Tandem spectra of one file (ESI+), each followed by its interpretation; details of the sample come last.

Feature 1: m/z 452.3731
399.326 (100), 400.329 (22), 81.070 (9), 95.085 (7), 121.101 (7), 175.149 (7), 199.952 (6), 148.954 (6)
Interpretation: Fragment formulas: 399.326 C27H43O2+, 81.070 C6H9+. Likely formula C27H46O4 ([M+NH4]+, ion C27H50NO4+). Confidence 0.71. RT 409 s.
Chance of each structure for C27H46O4 [M+NH4]+: 3beta,12alpha-Dihydroxy-5beta-cholestan-26-oic acid, CC(CCCC(C)C1CCC2C3CCC4CC(O)CCC4(C)C3CC(O)C12C)C(=O)O: 0.13; 3beta,7beta-Dihydroxy-5beta-cholestan-26-oic acid, CC(CCCC(C)C1CCC2C3C(O)CC4CC(O)CCC4(C)C3CCC12C)C(=O)O: 0.11; not listed: 0.76

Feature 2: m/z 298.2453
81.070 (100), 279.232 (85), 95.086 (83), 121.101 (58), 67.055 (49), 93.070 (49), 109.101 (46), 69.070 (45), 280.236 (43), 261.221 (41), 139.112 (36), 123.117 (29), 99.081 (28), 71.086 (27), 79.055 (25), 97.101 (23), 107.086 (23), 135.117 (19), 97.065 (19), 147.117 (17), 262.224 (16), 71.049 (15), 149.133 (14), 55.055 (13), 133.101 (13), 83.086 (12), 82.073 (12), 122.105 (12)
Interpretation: Mass differences fit H2O to 280.236. Ion formula C18H33O3+; adduct and structure open. What was isolated is the M+1 isotope of that ion. Confidence 0.98. RT 407 s.

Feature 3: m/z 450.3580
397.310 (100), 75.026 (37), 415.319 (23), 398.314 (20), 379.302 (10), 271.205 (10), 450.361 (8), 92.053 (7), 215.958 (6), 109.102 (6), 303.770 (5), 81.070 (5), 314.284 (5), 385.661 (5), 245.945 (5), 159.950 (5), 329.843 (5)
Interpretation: Likely formula C27H44O4 ([M+NH4]+, ion C27H48NO4+). This scan alone may not settle the call. Confidence 0.80. RT 413 s.
Chance of each structure for C27H44O4 [M+NH4]+: 3beta,7alpha-Dihydroxy-5-cholestenoate, CC(CCCC(C)C1CCC2C3C(O)C=C4CC(O)CCC4(C)C3CCC12C)C(=O)O: 0.14; not listed: 0.86

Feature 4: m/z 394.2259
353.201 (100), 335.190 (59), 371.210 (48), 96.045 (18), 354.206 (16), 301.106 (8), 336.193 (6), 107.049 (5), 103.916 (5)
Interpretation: By mass alone: 107.049 C7H7O+, 96.045 C5H6NO+. No formula scored well. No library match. RT 340 s.

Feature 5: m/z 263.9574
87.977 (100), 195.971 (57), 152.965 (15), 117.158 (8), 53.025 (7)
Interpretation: Reads as inorganic or metal-containing ion. Confidence 0.80. RT 654 s.

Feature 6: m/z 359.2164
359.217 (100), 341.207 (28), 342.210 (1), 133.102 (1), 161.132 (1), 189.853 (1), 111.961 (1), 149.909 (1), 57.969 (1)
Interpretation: Mass differences fit H2O to 341.207. Best ion formula, uncertain: C17H31N2O6+. This scan alone may not settle the call. Confidence 0.72. RT 339 s.
Chance of each structure for C17H30N2O6 [M+H]+: CC1NC(CNC(=O)CC2(CC(=O)O)CCCCC2)C(O)C(O)C1O: 0.17; CCC12CN3CC(CC)(CN(C1)C3C(O)C(O)C(O)C(O)CO)C2=O: 0.04; COC(C(=O)NC1CCCNC1=O)C(O)C(O)C(O)C=CC(C)(C)C: 0.03; not listed: 0.76

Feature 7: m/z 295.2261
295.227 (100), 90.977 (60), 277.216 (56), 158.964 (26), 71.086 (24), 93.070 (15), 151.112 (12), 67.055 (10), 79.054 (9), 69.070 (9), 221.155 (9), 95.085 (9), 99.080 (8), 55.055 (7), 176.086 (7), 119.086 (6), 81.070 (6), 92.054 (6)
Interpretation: Mass differences fit H2O to 277.216. Fragments: 277.216 C18H29O2+, 151.112 C10H15O+, 93.070 C7H9+, 79.054 C6H7+, 71.086 C5H11+, 67.055 C5H7+. Likely formula C18H30O3 ([M+H]+, ion C18H31O3+). Confidence 0.76. RT 418 s.

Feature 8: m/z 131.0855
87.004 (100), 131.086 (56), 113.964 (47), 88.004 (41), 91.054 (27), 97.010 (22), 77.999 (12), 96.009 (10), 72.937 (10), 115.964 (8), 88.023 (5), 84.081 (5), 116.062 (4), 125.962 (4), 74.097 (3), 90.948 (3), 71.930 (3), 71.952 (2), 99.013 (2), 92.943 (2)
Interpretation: Best ion formula, uncertain: C10H11+. Much of the strong signal is not assigned to this ion. RT 340 s.

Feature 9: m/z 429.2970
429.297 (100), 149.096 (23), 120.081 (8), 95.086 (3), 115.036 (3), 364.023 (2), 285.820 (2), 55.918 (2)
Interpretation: By mass alone: 120.081 C8H10N+, 95.086 C7H11+. Possible markers: 120.081 (phenylalanine immonium). No formula scored well. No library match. RT 403 s.

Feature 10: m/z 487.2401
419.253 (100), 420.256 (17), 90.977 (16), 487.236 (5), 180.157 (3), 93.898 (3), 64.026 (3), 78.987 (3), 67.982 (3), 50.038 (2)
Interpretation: Candidate ion formulas, none certain: C30H35N2O2S+ 0.10. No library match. RT 415 s.

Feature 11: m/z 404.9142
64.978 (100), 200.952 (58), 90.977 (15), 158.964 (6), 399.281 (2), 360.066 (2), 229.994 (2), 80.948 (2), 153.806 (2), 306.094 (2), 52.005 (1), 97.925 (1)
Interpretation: Reads as inorganic or metal-containing ion. Confidence 0.80. RT 709 s.

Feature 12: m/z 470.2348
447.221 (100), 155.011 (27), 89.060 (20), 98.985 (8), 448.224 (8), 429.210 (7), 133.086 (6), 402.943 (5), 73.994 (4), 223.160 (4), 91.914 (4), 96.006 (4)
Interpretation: By mass alone: 133.086 C6H13O3+, 89.060 C4H9O2+. Possible markers: 89.060 (polyethylene glycol unit). No formula scored well. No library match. RT 415 s.

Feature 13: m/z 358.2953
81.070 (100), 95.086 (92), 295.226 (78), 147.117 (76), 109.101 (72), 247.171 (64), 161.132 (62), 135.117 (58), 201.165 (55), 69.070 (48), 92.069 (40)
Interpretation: Best ion formula, uncertain: C20H40NO4+. Confidence 0.87. RT 360 s.

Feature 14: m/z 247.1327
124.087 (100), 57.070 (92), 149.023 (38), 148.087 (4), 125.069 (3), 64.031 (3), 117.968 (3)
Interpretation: Best ion formula, uncertain: C15H19O3+. Confidence 0.74. RT 516 s.

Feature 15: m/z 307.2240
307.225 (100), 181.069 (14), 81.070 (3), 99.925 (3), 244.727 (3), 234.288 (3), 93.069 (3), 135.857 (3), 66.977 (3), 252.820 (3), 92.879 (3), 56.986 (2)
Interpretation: By mass alone: 93.069 C7H9+, 81.070 C6H9+. No formula scored well. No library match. RT 404 s.

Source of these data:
Organism: Rattus norvegicus
Acquired on: Q Exactive
Preparation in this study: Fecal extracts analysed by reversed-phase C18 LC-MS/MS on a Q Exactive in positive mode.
Setting: normal light-dark cycle
Material: feces
Treatment: control diet
Study: ONR Primary - Rat - fecal
MassIVE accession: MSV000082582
